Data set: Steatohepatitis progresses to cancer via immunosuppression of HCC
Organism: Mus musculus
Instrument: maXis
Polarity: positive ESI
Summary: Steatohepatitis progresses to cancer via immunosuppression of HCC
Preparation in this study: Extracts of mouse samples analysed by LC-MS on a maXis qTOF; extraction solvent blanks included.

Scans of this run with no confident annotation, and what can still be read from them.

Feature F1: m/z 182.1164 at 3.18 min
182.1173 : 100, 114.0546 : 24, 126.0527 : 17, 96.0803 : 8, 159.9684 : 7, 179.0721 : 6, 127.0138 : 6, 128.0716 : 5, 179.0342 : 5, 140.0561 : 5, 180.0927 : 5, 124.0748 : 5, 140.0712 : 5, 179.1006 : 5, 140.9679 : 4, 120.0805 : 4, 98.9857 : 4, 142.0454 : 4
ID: Likely formula C10H15NO2 ([M+H]+, ion C10H16NO2+).

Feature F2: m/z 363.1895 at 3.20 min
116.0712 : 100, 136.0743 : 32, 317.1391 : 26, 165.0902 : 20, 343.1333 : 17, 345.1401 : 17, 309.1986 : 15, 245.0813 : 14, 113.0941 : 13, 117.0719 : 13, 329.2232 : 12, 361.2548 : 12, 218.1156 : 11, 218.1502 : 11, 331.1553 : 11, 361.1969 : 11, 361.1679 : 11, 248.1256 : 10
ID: Likely formula C19H26N2O5 ([M+H]+, ion C19H27N2O5+). Confidence 0.79.
Structure candidates for C19H26N2O5 [M+H]+, most likely first: CC(C)(C)OC(=O)NC(Cc1ccccc1)C(=O)N1CCCC1C(=O)O 0.19; CCCCC(=O)NC(Cc1ccc(O)cc1)C(=O)N1CCCC1C(=O)O (in silico) 0.03; something else 0.78
Peak formulas, by exact mass: 317.1391 = C18H21O5+ (CH6N2 lost); 248.1256 = C14H18NO3+ (C5H9NO2 lost); 245.0813 = C14H13O4+ (C5H14N2O lost); 218.1156 = C13H16NO2+ (C6H11NO3 lost); 165.0902 = C10H13O2+ (C9H14N2O3 lost); 136.0743 = C8H10NO+; 116.0712 = C5H10NO2+

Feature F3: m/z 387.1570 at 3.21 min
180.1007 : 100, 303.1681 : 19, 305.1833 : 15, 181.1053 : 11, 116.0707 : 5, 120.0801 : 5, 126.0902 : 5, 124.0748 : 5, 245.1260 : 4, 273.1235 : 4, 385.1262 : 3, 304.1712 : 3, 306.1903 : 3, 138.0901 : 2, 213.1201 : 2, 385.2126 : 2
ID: Tentative formulas, best first: C17H27N2O6S+ 0.12. Fragments with one fitting formula: 120.0801 C8H10N+, 116.0707 C5H10NO2+.

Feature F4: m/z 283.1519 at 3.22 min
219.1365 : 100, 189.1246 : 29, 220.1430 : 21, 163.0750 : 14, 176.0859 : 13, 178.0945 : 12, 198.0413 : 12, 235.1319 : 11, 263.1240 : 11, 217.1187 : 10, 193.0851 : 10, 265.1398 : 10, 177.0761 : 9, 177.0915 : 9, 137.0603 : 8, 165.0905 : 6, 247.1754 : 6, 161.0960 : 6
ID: Ion formula probably C15H23O5+. A better scan would help confirm this. Confidence 0.88.
Peak formulas, by exact mass: 235.1319 = C14H19O3+ (CH4O2 lost); 219.1365 = C14H19O2+ (CH2O2 + H2O lost); 193.0851 = C11H13O3+ (C4H10O2 lost); 177.0915 = C11H13O2+ (C4H10O3 lost); 177.0761 = C7H13O5+ (C8H10 lost); 165.0905 = C10H13O2+ (C5H10O3 lost); 163.0750 = C10H11O2+ (C5H12O3 lost); 161.0960 = C11H13O+ (C4H10O4 lost); 137.0603 = C8H9O2+ (C7H14O3 lost)

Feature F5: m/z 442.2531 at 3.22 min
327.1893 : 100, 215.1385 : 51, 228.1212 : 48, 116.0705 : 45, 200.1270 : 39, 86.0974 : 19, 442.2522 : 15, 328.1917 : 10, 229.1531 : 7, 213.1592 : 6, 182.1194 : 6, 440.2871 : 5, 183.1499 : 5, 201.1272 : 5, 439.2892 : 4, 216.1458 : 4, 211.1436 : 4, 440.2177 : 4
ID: [M+H]+ of C21H35N3O7; a weak lead is COC(=O)CCC(=O)NC(CC(C)C)C(=O)NC(C(=O)N1CCCC1C(=O)O)C(C)C or something close to it. Likely class: Carboxylic acids and derivatives. Confidence 0.52.
Structure candidates for C21H35N3O7 [M+H]+, most likely first: COC(=O)CCC(=O)NC(CC(C)C)C(=O)NC(C(=O)N1CCCC1C(=O)O)C(C)C 0.11; CC(C)CC(NC(=O)CCCC(=O)O)C(=O)NC(C(=O)N1CCCC1C(=O)O)C(C)C (in silico) 0.03; something else 0.86
Peak formulas, by exact mass: 442.2522 = C21H36N3O7+ (precursor); 327.1893 = C16H27N2O5+ (C5H9NO2 lost); 229.1531 = C11H21N2O3+; 228.1212 = C11H18NO4+; 215.1385 = C10H19N2O3+; 213.1592 = C11H21N2O2+; 201.1272 = C14H17O+; 200.1270 = C10H18NO3+; 183.1499 = C10H19N2O+; 116.0705 = C5H10NO2+; 86.0974 = C5H12N+

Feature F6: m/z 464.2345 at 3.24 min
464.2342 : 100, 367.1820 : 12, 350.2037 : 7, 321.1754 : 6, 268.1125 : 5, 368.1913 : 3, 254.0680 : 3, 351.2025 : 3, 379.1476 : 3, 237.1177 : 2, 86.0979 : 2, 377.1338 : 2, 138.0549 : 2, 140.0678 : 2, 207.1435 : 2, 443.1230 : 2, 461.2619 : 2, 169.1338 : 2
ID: [M+Na]+ of C21H35N3O7; a weak lead is COC(=O)CCC(=O)NC(CC(C)C)C(=O)NC(C(=O)N1CCCC1C(=O)O)C(C)C or something close to it. Likely class: Carboxylic acids and derivatives. Another ion of the same compound would help confirm this. Confidence 0.51.
Peak formulas, by exact mass: 464.2342 = C21H35N3NaO7+ (precursor); 379.1476 = C16H24N2NaO7+ (C5H11N lost); 367.1820 = C16H28N2NaO6+ (C5H7NO lost); 321.1754 = C15H26N2NaO4+ (C6H9NO3 lost); 268.1125 = C8H18N3O7+ (C13H17Na lost); 169.1338 = C9H17N2O+; 140.0678 = C5H11NNaO2+; 138.0549 = C7H8NO2+

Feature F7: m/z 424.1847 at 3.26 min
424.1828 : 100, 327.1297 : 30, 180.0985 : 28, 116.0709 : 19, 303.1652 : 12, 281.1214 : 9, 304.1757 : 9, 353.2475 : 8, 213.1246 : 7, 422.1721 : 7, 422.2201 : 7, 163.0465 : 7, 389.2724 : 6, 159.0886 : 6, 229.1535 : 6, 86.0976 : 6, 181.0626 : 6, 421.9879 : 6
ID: Fragments with one fitting formula: 116.0709 C5H10NO2+.

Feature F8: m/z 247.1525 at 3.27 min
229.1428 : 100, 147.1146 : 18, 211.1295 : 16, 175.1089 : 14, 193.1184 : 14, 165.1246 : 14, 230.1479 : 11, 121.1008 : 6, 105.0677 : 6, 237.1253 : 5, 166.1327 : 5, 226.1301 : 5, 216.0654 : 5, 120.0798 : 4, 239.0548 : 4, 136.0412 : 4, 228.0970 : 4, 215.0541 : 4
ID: Ion formula probably C12H23O5+. A better scan would help confirm this. Confidence 0.82.
Peak formulas, by exact mass: 229.1428 = C12H21O4+ (H2O lost); 121.1008 = C9H13+ (C3H10O5 lost)
